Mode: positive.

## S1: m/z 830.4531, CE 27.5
830.4540	999	precursor
668.4007	950	C35H58NO11+ loss of C6H10O5
362.3053	889	C23H40NO2+
344.2951	251	C23H38NO+
142.1228	410
131.0857	406	C10H11+
127.0391	300	C6H7O3+
117.0702	285	C9H9+
109.0288	117	C6H5O2+
103.0395	134	C4H7O3+
99.0808	116	C6H11O+
99.0446	168	C5H7O2+
98.0970	458
97.0290	157	C5H5O2+
95.0860	152	C7H11+
91.0548	336	C7H7+
85.0290	289	C4H5O2+
81.0705	166	C6H9+
81.0342	145	C5H5O+
72.0815	113
69.0343	117	C4H5O+
67.0551	98	C5H7+
Tentative composition C41H68NO16+.

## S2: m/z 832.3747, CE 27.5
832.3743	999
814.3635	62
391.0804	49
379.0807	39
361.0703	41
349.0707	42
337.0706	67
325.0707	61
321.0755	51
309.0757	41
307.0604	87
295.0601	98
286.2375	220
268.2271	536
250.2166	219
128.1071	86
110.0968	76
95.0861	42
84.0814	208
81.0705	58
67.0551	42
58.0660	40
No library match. Formula: undetermined. Losses from the precursor: H2O to 814.3635. Low-mass fragments fit 128.1071 C7H14NO+, 110.0968 C7H12N+, 95.0861 C7H11+, 84.0814 C5H10N+, 81.0705 C6H9+.

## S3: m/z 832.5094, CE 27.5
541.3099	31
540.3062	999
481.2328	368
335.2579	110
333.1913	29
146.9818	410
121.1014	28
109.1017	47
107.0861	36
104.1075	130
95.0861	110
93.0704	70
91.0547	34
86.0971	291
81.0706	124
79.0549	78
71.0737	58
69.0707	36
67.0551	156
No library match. Formula: undetermined. Low-mass fragments fit 104.1075 C5H14NO+, 95.0861 C7H11+, 93.0704 C7H9+, 86.0971 C5H12N+.

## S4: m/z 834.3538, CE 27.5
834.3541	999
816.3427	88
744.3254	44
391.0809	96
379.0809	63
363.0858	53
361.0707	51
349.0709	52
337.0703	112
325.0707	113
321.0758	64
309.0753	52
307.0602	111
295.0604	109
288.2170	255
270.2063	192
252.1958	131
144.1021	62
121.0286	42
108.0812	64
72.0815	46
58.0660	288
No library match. Formula: undetermined. Losses from the precursor: H2O to 816.3427. Low-mass fragments fit 144.1021 C7H14NO2+, 108.0812 C7H10N+.

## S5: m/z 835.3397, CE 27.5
713.2786	999	C35H43N3O13+•
681.2531	181
680.2454	418	C34H38N3O12+ loss of C8H13NO2
641.2623	338	C35H37N4O8+ loss of C7H14O6
536.2020	158	C28H30N3O8+
455.1681	368
383.1245	178	C20H19N2O6+
351.0976	386	C19H15N2O5+
317.1497	463	C17H21N2O4+
307.1083	156	C18H15N2O3+
305.0915	138	C18H13N2O3+
293.0928	348	C17H13N2O3+
285.1232	391	C16H17N2O3+
279.1121	140
277.0973	155	C17H13N2O2+
249.1022	161	C16H13N2O+
243.1130	371	C14H15N2O2+
237.1023	175	C15H13N2O+
204.0659	147	C11H10NO3+
175.0367	661
166.0866	278	C9H12NO2+
138.0914	138	C8H12NO+
Ion C42H51N4O14+, likely [M+H]+ of C42H50N4O14; structure open. Likely class: Tetrapyrroles and derivatives.

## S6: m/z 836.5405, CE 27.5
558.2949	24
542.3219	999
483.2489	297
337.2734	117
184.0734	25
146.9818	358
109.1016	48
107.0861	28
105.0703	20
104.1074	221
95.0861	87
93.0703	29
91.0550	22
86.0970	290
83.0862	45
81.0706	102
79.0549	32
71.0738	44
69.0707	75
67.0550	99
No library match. Formula: undetermined. Low-mass fragments fit 104.1074 C5H14NO+, 95.0861 C7H11+, 86.0970 C5H12N+.

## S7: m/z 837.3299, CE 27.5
837.3282	999	precursor
640.2524	35
625.2257	61	C31H38NaO12+
471.1989	37
457.1835	244	C23H30NaO8+
444.1751	38
443.1677	57	C22H28NaO8+
439.1739	21
429.1509	27
386.1341	20
190.0598	28
189.0523	973	C9H10NaO3+
175.0364	68	C8H8NaO3+
70.0660	26
Ion C42H54NaO16+, likely [M+Na]+ of C42H54O16; structure open.

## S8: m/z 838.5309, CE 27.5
623.4304	597
543.3682	859	C33H51O6+
365.2328	345	C21H33O5+
349.2374	396	C21H33O4+
333.2423	306	C21H33O3+
291.1952	787	C18H27O3+
275.2010	646	C18H27O2+
147.1170	319	C11H15+
145.1012	367	C11H13+
133.1012	535	C10H13+
131.0857	427	C10H11+
119.0858	601	C9H11+
117.0702	344	C9H9+
107.0860	474	C8H11+
105.0703	983	C8H9+
95.0861	479	C7H11+
93.0704	714	C7H9+
91.0548	886	C7H7+
81.0706	999	C6H9+
79.0549	773	C6H7+
69.0707	558	C5H9+
67.0551	845	C5H7+
Tentative composition C45H76NO13+.

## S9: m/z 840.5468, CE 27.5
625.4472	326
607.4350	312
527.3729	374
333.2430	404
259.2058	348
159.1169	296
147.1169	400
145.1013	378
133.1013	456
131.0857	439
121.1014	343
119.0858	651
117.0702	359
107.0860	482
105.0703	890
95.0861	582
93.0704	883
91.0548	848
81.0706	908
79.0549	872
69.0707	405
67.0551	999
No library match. Formula: undetermined. Low-mass fragments fit 159.1169 C12H15+, 147.1169 C11H15+, 145.1013 C11H13+, 133.1013 C10H13+, 131.0857 C10H11+, 121.1014 C9H13+, 119.0858 C9H11+, 117.0702 C9H9+, 107.0860 C8H11+, 105.0703 C8H9+, 95.0861 C7H11+, 93.0704 C7H9+, 91.0548 C7H7+.

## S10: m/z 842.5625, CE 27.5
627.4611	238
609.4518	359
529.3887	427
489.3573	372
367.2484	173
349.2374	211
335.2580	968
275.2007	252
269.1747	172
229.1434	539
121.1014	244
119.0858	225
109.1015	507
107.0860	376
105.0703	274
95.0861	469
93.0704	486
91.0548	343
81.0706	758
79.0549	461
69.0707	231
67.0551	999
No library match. Formula: undetermined. Low-mass fragments fit 121.1014 C9H13+, 119.0858 C9H11+, 109.1015 C8H13+, 107.0860 C8H11+, 105.0703 C8H9+, 95.0861 C7H11+, 93.0704 C7H9+, 91.0548 C7H7+.

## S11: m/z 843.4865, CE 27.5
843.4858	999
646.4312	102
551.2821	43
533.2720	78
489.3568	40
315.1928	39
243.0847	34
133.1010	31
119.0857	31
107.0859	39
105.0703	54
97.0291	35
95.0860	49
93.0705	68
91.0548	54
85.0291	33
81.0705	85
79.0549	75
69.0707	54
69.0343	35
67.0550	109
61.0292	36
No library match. Formula: undetermined. Low-mass fragments fit 133.1010 C10H13+, 119.0857 C9H11+, 107.0859 C8H11+, 105.0703 C8H9+, 97.0291 C5H5O2+, 95.0860 C7H11+, 93.0705 C7H9+, 91.0548 C7H7+, 81.0705 C6H9+, 79.0549 C6H7+.

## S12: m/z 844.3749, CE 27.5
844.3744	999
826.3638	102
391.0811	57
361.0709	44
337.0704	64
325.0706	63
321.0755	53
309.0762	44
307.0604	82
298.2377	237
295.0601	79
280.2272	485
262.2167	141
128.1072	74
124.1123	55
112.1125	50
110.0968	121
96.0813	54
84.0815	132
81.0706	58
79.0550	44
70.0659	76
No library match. Formula: undetermined. Losses from the precursor: H2O to 826.3638. Low-mass fragments fit 128.1072 C7H14NO+, 124.1123 C8H14N+, 112.1125 C7H14N+, 110.0968 C7H12N+, 96.0813 C6H10N+.

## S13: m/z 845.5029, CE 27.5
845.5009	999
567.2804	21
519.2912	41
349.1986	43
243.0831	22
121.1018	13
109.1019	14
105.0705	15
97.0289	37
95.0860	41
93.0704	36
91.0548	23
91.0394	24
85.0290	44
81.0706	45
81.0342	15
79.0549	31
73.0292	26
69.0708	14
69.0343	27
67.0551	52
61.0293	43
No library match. Formula: undetermined. Low-mass fragments fit 121.1018 C9H13+, 105.0705 C8H9+, 97.0289 C5H5O2+, 95.0860 C7H11+, 93.0704 C7H9+, 91.0548 C7H7+, 91.0394 C3H7O3+, 85.0290 C4H5O2+.

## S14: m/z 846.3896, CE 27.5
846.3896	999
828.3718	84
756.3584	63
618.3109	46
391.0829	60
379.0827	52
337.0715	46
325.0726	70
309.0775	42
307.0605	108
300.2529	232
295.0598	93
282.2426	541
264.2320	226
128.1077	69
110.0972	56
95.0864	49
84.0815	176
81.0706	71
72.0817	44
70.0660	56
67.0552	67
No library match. Formula: undetermined. Low-mass fragments fit 128.1077 C7H14NO+.

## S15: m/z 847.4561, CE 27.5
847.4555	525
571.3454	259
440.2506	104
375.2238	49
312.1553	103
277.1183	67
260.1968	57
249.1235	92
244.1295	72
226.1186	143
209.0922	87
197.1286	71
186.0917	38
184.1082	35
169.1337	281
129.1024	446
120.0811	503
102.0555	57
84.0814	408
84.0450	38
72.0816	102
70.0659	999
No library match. Formula: undetermined. Low-mass fragments fit 169.1337 C9H17N2O+, 129.1024 C6H13N2O+, 120.0811 C8H10N+, 102.0555 C4H8NO2+.

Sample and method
Study organism: Pinellia ternata
MS platform: Q Exactive
Dataset: Reference metabolome of Pinellia ternata, several tissues, redundant spectra removed
